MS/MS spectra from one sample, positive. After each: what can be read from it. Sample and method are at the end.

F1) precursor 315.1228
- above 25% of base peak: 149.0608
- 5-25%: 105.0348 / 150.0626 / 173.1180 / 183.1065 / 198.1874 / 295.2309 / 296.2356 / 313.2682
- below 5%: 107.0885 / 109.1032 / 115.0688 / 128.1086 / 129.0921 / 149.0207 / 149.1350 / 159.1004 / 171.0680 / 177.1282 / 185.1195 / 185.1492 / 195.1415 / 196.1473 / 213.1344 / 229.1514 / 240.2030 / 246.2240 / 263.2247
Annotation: Tentatively Diethylene glycol dibenzoate, O=C(OCCOCCOC(=O)c1ccccc1)c1ccccc1 or a related isomer (C18H18O5, [M+H]+). (p = 0.57). tR 7.2 min.
Fragment ions: 149.0608: C9H9O2+ | 105.0348: C7H5O+
Possible structures for C18H18O5 [M+H]+ (probability): Diethylene glycol dibenzoate, O=C(OCCOCCOC(=O)c1ccccc1)c1ccccc1 43% | other 57%

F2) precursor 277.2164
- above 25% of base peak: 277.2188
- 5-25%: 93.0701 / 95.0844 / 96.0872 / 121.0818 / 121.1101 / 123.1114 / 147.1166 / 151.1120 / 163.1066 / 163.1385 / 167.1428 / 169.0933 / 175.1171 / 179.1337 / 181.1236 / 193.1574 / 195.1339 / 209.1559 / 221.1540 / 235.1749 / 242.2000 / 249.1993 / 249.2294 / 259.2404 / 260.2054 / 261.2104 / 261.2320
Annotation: Best ion formula, uncertain: C18H29O2+. tR 7.1 min.

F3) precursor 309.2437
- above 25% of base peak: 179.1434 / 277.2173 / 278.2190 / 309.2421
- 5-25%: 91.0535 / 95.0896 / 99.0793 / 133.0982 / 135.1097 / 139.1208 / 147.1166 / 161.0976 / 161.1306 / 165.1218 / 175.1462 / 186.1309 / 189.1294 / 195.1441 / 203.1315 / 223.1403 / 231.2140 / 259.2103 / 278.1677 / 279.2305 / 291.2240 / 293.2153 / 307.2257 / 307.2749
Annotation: Best ion formula, uncertain: C19H33O3+. (p = 0.52). tR 7.0 min.
Fragment ions: 309.2421: C19H33O3+ (precursor) | 279.2305: C18H31O2+ | 277.2173: C18H29O2+ | 179.1434: C12H19O+ | 161.0976: C11H13O+ | 147.1166: C11H15+ | 99.0793: C6H11O+ | 91.0535: C7H7+

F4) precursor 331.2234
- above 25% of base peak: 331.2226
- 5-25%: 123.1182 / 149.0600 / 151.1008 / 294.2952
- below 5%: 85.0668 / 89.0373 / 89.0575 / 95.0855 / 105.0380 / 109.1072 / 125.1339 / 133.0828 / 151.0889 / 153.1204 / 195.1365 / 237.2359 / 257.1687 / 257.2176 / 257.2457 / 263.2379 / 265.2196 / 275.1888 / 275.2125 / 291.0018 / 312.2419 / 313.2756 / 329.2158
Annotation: Best ion formula, uncertain: C19H32NaO3+. This ion alone may not settle the call. tR 7.0 min.

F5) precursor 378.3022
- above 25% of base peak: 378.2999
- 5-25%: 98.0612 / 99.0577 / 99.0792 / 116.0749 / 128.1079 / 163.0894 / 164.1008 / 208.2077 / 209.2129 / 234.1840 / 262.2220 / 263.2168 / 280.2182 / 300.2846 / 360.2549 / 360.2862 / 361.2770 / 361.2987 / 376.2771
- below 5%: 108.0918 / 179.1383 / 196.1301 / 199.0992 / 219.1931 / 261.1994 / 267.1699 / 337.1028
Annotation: Best ion formula, uncertain: C23H40NO3+. A better scan would help confirm this. (p = 0.78). tR 7.1 min.
Fragment ions: 378.2999: C23H40NO3+ (precursor) | 361.2770: C23H37O3+ | 360.2862: C23H38NO2+ | 234.1840: C15H24NO+ | 208.2077: C14H26N+ | 128.1079: C7H14NO+ | 99.0792: C6H11O+ | 98.0612: C5H8NO+

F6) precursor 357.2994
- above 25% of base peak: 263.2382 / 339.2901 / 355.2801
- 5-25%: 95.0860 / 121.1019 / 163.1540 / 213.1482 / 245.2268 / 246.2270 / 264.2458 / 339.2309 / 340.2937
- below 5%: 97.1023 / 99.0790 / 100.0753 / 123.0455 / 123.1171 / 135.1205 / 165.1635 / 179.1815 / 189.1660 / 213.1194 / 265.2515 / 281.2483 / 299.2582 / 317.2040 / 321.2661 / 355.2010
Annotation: Ion formula C21H41O4+; adduct and structure open. (p = 1.00). tR 7.0 min.
Fragment ions: 339.2901: C21H39O3+ | 281.2483: C18H33O2+ | 263.2382: C18H31O+ | 245.2268: C18H29+ | 213.1482: C12H21O3+ | 179.1815: C13H23+ | 123.1171: C9H15+ | 121.1019: C9H13+ | 95.0860: C7H11+

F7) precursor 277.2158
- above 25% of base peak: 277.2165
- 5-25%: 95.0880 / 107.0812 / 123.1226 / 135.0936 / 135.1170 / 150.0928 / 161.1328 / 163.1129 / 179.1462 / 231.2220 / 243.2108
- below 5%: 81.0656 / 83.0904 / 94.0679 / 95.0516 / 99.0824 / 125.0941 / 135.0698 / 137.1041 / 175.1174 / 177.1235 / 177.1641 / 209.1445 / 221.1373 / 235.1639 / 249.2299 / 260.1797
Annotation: Best ion formula, uncertain: C18H29O2+. A better scan would help confirm this. tR 7.1 min.

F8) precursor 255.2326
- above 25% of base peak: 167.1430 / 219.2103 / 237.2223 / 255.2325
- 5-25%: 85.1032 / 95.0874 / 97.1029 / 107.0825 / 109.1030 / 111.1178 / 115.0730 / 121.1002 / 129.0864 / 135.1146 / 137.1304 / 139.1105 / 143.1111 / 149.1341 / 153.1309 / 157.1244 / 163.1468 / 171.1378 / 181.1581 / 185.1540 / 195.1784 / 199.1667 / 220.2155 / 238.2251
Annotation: Ion formula C16H31O2+; adduct and structure open. A better scan would help confirm this. (p = 0.98). tR 7.2 min.
Fragment ions: 255.2325: C16H31O2+ (precursor) | 237.2223: C16H29O+ | 219.2103: C16H27+ | 185.1540: C11H21O2+ | 181.1581: C12H21O+ | 171.1378: C10H19O2+ | 167.1430: C11H19O+ | 139.1105: C9H15O+ | 121.1002: C9H13+ | 111.1178: C8H15+ | 109.1030: C8H13+ | 97.1029: C7H13+
Possible structures for C16H30O2 [M+H]+ (probability): 5-hexadecanolide, CCCCCCCCCCCC1CCCC(=O)O1 13% | 5-Dodecyldihydro-2(3H)-furanone, CCCCCCCCCCCCC1CCC(=O)O1 3% | other 84%

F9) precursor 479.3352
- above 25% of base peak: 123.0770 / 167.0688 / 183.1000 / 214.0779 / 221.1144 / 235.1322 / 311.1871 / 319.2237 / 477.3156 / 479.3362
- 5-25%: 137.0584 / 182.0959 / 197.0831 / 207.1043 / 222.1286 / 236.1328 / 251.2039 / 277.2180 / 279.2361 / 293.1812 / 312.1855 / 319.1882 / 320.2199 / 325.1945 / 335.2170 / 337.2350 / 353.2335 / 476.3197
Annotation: Likely formula C26H48O6 ([M+Na]+, ion C26H48NaO6+). A better scan would help confirm this. (p = 0.76). tR 7.1 min.
Fragment ions: 479.3362: C26H48NaO6+ (precursor) | 335.2170: C18H32NaO4+ | 319.2237: C18H32NaO3+ | 319.1882: C17H28NaO4+ | 311.1871: C17H27O5+ | 277.2180: C18H29O2+ | 221.1144: C11H18NaO3+ | 197.0831: C10H13O4+ | 123.0770: C6H12NaO+

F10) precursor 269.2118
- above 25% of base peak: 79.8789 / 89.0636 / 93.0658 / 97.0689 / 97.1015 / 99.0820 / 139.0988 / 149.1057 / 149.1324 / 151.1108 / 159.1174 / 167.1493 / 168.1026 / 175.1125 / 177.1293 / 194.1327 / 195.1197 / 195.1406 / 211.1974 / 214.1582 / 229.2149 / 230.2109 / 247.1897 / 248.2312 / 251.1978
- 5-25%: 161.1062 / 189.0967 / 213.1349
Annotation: Fragments with one fitting formula: 99.0820 C6H11O+, 97.1015 C7H13+. tR 7.0 min.

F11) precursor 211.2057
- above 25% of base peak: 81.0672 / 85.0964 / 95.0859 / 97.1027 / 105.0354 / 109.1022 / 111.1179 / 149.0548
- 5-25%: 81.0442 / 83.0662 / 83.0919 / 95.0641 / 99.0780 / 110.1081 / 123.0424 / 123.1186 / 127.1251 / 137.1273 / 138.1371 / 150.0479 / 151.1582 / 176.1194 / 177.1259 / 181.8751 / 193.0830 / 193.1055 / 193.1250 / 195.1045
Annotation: Best ion formula, uncertain: C14H27O+. Some main peaks are unassigned, so the spectrum may be mixed. tR 7.0 min.

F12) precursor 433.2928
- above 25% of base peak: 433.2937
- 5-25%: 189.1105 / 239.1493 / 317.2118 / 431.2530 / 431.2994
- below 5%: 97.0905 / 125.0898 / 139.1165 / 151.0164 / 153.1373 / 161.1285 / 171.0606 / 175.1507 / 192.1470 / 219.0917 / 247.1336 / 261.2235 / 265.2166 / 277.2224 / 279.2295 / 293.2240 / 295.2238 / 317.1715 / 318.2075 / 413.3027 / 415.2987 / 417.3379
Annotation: Best ion formula, uncertain: C24H42NaO5+. This ion alone may not settle the call. tR 7.1 min.

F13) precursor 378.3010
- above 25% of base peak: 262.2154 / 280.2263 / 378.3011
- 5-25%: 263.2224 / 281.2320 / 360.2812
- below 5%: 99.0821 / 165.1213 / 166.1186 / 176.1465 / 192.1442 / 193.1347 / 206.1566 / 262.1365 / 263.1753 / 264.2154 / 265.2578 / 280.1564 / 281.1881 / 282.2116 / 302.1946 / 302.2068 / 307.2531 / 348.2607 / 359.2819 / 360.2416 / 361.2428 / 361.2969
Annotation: Best ion formula, uncertain: C23H40NO3+. A better scan would help confirm this. (p = 0.75). tR 7.1 min.
Fragment ions: 378.3011: C23H40NO3+ (precursor) | 280.2263: C17H30NO2+ | 262.2154: C17H28NO+ | 99.0821: C6H11O+

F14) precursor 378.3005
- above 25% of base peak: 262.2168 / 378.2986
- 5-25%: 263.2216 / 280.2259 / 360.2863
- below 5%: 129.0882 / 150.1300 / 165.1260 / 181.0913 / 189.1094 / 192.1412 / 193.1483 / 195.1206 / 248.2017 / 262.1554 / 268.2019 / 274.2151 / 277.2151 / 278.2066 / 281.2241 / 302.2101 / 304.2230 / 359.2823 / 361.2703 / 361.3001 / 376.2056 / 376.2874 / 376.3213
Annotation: Best ion formula, uncertain: C23H40NO3+. (p = 0.56). tR 7.1 min.
Fragment ions: 378.2986: C23H40NO3+ (precursor) | 360.2863: C23H38NO2+ | 281.2241: C21H29+ | 280.2259: C17H30NO2+ | 262.2168: C17H28NO+ | 165.1260: C11H17O+

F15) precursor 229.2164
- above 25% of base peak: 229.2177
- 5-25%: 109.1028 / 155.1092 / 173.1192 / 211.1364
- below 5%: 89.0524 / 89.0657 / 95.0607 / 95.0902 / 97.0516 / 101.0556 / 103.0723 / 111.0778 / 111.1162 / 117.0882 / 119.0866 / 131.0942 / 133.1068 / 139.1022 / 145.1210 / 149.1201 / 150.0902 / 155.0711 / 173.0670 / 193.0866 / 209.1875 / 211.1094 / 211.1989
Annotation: Ion formula C14H29O2+; adduct and structure open. A better scan would help confirm this. tR 7.0 min.

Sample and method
Sample origin: Homo sapiens
MS platform: maXis
Run details: material: skin swab; treatment: decomposition of donor body outdoors; extract: 80% methanol; method: reverse phase C18, positive ESI, maXis II; clinical group: deceased
Data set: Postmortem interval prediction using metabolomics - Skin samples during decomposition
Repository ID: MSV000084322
